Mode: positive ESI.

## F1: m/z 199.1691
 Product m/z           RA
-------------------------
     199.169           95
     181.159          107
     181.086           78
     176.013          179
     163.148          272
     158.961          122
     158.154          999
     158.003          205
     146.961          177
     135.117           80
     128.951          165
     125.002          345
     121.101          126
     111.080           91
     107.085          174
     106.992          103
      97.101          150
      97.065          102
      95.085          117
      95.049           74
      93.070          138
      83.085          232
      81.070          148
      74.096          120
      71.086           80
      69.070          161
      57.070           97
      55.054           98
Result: Losses from the precursor: H2O to 181.159, 2 H2O to 163.148. Main product ions: 163.148 C12H19+, 83.085 C6H11+. Composition C12H23O2+; not identified further. Much of the strong signal is not assigned to this ion. RT 292 s.

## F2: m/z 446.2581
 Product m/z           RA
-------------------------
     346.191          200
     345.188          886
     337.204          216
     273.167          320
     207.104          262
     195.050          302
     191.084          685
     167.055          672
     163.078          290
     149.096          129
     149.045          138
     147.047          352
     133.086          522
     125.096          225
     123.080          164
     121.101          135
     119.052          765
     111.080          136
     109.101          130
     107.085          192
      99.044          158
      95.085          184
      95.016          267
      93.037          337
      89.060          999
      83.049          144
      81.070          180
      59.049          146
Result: Small ions: 133.086 C6H13O3+, 125.096 C8H13O+, 89.060 C4H9O2+. Possible markers: 133.086 (polyethylene glycol unit), 89.060 (polyethylene glycol unit). RT 293 s.

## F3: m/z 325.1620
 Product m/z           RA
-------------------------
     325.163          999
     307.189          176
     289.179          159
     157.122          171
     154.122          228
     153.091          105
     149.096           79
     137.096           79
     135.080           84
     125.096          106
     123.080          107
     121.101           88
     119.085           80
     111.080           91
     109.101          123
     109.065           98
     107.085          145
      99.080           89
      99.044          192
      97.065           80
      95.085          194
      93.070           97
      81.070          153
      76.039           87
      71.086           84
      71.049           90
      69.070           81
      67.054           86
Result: Assigned ions: 157.122 C9H17O2+, 109.101 C8H13+, 107.085 C8H11+, 99.044 C5H7O2+, 95.085 C7H11+, 81.070 C6H9+. Best ion formula, uncertain: C15H26NaO6+. RT 294 s.

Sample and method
Source given for the study: built environment
Instrument: Q Exactive
Study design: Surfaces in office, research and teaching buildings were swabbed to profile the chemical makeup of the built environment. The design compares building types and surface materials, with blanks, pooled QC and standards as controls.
Sample metadata: setting: teaching building; method: C18 positive ESI Q Exactive Plus; extract: 50% ethanol; material: metal surface swab; surface location: building_door_handle
Study: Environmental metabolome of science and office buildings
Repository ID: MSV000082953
